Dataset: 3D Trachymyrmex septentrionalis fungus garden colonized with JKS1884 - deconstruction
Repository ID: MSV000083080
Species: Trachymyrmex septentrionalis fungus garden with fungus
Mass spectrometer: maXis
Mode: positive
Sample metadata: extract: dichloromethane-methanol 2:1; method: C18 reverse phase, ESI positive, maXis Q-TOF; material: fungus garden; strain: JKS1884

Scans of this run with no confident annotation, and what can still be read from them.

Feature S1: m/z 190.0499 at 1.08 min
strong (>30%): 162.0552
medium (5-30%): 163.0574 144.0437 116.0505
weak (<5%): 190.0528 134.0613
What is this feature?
Precursor loses CO to 162.0552, C2H2O3 to 116.0505. Candidate ion formulas, none certain: C10H8NO3+, score 0.94. If right, neutral C10H7NO3, [M+H]+. Under C10H8NO3+: peaks explained: 162.0552 C9H8NO2+, 134.0613 C8H8NO+, 116.0505 C8H6N+. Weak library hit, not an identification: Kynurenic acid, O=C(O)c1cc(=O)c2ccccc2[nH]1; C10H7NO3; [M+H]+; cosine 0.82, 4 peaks.

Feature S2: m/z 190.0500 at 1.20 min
strong (>30%): 162.0559 [C9H8NO2+ (CO lost)]
medium (5-30%): 163.0581 144.0453 [C9H6NO+ (CH2O2 lost)] 116.0500 [C8H6N+ (C2H2O3 lost)]
What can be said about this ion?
[M+H]+ of C10H7NO3, probably Kynurenic acid, O=C(O)c1cc(=O)c2ccccc2[nH]1. Likely class: Quinolines and derivatives.
Ranked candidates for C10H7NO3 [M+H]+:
Kynurenic acid, O=C(O)c1cc(=O)c2ccccc2[nH]1 (0.80)
8-hydroxy-2-quinolinecarboxylic acid, O=C(O)c1ccc2cccc(O)c2n1 (0.05)
none of these (0.15)

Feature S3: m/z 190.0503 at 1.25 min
strong (>30%): 162.0552 [C9H8NO2+ (CO lost)]
medium (5-30%): 163.0590 144.0447 [C9H6NO+ (CH2O2 lost)] 116.0501 [C8H6N+ (C2H2O3 lost)]
weak (<5%): 134.0598 [C8H8NO+ (C2O2 lost)]
What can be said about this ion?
[M+H]+ of C10H7NO3, probably Kynurenic acid, O=C(O)c1cc(=O)c2ccccc2[nH]1. Likely class: Quinolines and derivatives.
Ranked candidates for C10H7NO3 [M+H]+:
Kynurenic acid, O=C(O)c1cc(=O)c2ccccc2[nH]1 (0.80)
8-hydroxy-2-quinolinecarboxylic acid, O=C(O)c1ccc2cccc(O)c2n1 (0.05)
none of these (0.15)

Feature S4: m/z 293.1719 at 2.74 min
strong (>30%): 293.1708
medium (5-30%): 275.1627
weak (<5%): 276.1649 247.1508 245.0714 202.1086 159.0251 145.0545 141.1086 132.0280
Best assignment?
Precursor loses H2O to 275.1627.

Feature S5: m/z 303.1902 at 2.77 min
strong (>30%): 144.1033 [C7H14NO2+]
medium (5-30%): 301.1939 233.0739 231.0994 [C9H15N2O5+ (C5H12 lost)] 227.1356 226.0797 202.1064 202.0571 186.1009 95.0501 [C6H7O+]
Annotation?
Likely formula C14H26N2O5 ([M+H]+, ion C14H27N2O5+). A better scan would help confirm this.

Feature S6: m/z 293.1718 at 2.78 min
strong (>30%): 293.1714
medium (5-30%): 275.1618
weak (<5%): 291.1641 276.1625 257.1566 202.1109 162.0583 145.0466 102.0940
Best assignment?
Precursor loses H2O to 275.1618, C3H9NO2 to 202.1109.

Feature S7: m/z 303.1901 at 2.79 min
strong (>30%): 144.1026 [C7H14NO2+]
medium (5-30%): 301.1970 283.2094 185.1390 167.1073 [C10H15O2+] 145.1058 145.0533 123.1197 120.0972 95.0870
What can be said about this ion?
Best ion formula, uncertain: C14H27N2O5+. A better scan would help confirm this.

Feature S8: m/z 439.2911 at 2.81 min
strong (>30%): 213.1230 [C10H17N2O3+]
medium (5-30%): 305.1843 [C12H25N4O5+] 266.0869 214.1287 212.1293 [C11H18NO3+] 199.1766 183.1111 180.1041 117.0766 116.0702 [C5H10NO2+]
What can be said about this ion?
Best ion formula, uncertain: C22H39N4O5+. A better scan would help confirm this.
Ranked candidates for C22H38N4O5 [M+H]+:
CCC(C)C(N)C(=O)NC(CC(C)C)C(=O)N1CCCC1C(=O)N1CCCC1C(=O)O (0.14)
CC(C)CC(N)C(=O)NC(CC(C)C)C(=O)N1CCCC1C(=O)N1CCCC1C(=O)O (in silico) (0.03)
none of these (0.83)

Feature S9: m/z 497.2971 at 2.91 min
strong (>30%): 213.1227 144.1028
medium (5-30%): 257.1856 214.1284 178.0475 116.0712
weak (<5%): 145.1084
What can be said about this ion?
Likely formula C24H40N4O7 ([M+H]+, ion C24H41N4O7+).

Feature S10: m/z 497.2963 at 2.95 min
strong (>30%): 213.1242 [C10H17N2O3+] 144.1025 [C7H14NO2+]
medium (5-30%): 257.1878 [C13H25N2O3+] 214.1257 116.0693
weak (<5%): 495.2340 287.1174
Which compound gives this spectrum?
Likely formula C24H40N4O7 ([M+H]+, ion C24H41N4O7+). Likely class: Polypeptides.

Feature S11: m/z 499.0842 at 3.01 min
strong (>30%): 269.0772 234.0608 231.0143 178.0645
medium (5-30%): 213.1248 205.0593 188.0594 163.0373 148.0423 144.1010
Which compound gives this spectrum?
Probably not a sample metabolite as such: calcium adduct ion, CaC16H24N2O12Na+.

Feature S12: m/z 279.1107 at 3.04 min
strong (>30%): 279.1103 [C15H16N2NaO2+ precursor] 236.0573 [C12H9N2NaO2+•]
medium (5-30%): 277.1814 277.1522 237.0535 233.1258 189.1234 147.1098 144.0439 105.0714
Annotation?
Likely formula C15H16N2O2 ([M+Na]+, ion C15H16N2NaO2+). A better scan would help confirm this.
Ranked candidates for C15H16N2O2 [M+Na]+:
Quinolactacin B, CC(C)C1N=C(O)c2c1n(C)c1ccccc1c2=O (0.14)
none of these (0.86)

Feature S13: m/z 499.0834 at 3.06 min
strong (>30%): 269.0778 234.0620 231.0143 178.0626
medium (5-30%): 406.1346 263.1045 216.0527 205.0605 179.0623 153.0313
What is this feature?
Probably not a sample metabolite as such: calcium adduct ion, CaC16H24N2O12Na+.

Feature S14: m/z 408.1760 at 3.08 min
strong (>30%): 204.0656 [C11H10NO3+] 166.0502 [C8H8NO3+] 152.1081 [C9H14NO+]
medium (5-30%): 232.0606 [C12H10NO4+] 167.0538
What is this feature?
Best ion formula, uncertain: C19H26N3O7+.

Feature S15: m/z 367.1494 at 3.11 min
strong (>30%): 208.0608 [C10H10NO4+]
medium (5-30%): 235.1242 [C16H15N2+] 218.0500 213.1323 209.0605 [C14H9O2+] 190.0513 [C10H8NO3+] 187.1490 [C14H19+] 185.0931 [C8H13N2O3+] 178.0547 157.1003
Identity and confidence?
Best ion formula, uncertain: C17H23N2O7+.

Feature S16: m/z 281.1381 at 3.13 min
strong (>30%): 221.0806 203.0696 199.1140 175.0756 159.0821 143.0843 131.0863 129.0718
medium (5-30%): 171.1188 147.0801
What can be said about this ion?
Ion formula C15H21O5+; adduct and structure open. A better scan would help confirm this.

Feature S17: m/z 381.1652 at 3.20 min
strong (>30%): 222.0761 [C11H12NO4+]
medium (5-30%): 232.0605 [C12H10NO4+] 223.0791 204.0655 [C11H10NO3+] 178.0497 [C9H8NO3+]
weak (<5%): 137.0253
Identity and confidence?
Likely formula C18H24N2O7 ([M+H]+, ion C18H25N2O7+). Likely class: Carboxylic acids and derivatives.

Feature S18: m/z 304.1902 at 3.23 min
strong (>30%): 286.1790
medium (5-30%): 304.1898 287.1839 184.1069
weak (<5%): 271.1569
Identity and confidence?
Best ion formula, uncertain: C18H26NO3+. A better scan would help confirm this.

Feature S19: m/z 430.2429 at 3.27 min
strong (>30%): 216.1229 [C10H18NO4+]
medium (5-30%): 430.2493 [C21H36NO8+ precursor] 428.2312 217.1256 176.0897 160.0714 159.0658 [C7H11O4+] 123.1172 [C9H15+] 115.0410 102.0946
Which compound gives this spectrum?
Best ion formula, uncertain: C21H36NO8+. A better scan would help confirm this.

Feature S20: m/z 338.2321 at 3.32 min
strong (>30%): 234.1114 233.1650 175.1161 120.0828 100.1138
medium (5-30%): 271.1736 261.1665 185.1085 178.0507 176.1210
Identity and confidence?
Best ion formula, uncertain: C19H32NO4+. Some main peaks are unassigned, so the spectrum may be mixed.

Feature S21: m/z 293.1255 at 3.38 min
strong (>30%): 293.1255 [C16H18N2NaO2+ precursor] 236.0553 [C12H9N2NaO2+•]
medium (5-30%): 237.0593
Which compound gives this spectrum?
[M+Na]+ of C16H18N2O2, probably Quinolactacin A, CCC(C)C1N=C(O)c2c1n(C)c1ccccc1c2=O.
Ranked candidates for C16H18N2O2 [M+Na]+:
Quinolactacin A, CCC(C)C1N=C(O)c2c1n(C)c1ccccc1c2=O (0.74)
Quinolactacin E, CC(C)CC1NC(=O)c2c1n(C)c1ccccc1c2=O (0.04)
none of these (0.22)

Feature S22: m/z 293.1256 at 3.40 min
strong (>30%): 293.1253 [C16H18N2NaO2+ precursor] 236.0553 [C12H9N2NaO2+•]
medium (5-30%): 237.0591
Best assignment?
[M+Na]+ of C16H18N2O2, probably Quinolactacin A, CCC(C)C1N=C(O)c2c1n(C)c1ccccc1c2=O.
Ranked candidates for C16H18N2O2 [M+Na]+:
Quinolactacin A, CCC(C)C1N=C(O)c2c1n(C)c1ccccc1c2=O (0.74)
Quinolactacin E, CC(C)CC1NC(=O)c2c1n(C)c1ccccc1c2=O (0.04)
none of these (0.22)

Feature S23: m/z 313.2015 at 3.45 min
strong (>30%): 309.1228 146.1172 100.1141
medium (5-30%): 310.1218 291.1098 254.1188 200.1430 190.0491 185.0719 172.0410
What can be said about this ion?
No annotation.

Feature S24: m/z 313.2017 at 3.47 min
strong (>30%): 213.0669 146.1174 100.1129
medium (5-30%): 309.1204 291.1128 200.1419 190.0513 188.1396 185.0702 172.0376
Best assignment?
By mass alone: 100.1129 C6H14N+.

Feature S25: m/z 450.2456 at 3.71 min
strong (>30%): 450.2455 [C22H37NNaO7+ precursor] 432.2357 [C22H35NNaO6+ (H2O lost)]
medium (5-30%): 433.2403 375.2076
weak (<5%): 448.2455 418.2243 414.2171 353.2299 [C18H34NaO5+ (C4H3NO2 lost)] 227.1413 [C14H20NaO+] 109.0651 [C7H9O+]
What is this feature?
Best ion formula, uncertain: C22H37NNaO7+. A better scan would help confirm this.

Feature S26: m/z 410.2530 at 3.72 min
strong (>30%): 289.2153 271.2067 [C19H27O+] 261.2196 253.1957 [C19H25+] 243.2105 [C18H27+] 173.1339 [C13H17+] 161.1329 [C12H17+] 149.1344 147.1176 [C11H15+] 135.1182 [C10H15+]
Best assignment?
Best ion formula, uncertain: C22H36NO6+.

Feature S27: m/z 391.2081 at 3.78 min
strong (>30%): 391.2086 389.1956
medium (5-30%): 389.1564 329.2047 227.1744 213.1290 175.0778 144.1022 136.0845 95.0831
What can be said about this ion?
Best ion formula, uncertain: C20H32NaO6+.

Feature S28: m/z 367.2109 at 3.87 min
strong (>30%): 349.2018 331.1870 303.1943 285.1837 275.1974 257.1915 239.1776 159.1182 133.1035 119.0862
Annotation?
Likely formula C20H30O6 ([M+H]+, ion C20H31O6+).

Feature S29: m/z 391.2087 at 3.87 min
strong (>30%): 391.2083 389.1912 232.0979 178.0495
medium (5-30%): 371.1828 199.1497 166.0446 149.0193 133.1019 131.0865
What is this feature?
Best ion formula, uncertain: C20H32NaO6+.

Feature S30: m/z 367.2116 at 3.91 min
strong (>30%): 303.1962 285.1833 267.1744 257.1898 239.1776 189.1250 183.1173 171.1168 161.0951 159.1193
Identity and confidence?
Ion formula C20H31O6+; adduct and structure open. A better scan would help confirm this.
